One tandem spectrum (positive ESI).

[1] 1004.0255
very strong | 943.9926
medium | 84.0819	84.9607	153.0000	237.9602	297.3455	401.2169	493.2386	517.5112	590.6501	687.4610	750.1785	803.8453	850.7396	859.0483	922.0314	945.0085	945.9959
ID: Fragments with one fitting formula: 84.0819 C5H10N+. Formula: undetermined. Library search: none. Elutes at 828 s.

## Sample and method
Organism: Mus musculus
Mass spectrometer: maXis 4G
Setting: germ-free
Material: peripheral blood plasma
Dose: undiluted
Extract: methanol
Title: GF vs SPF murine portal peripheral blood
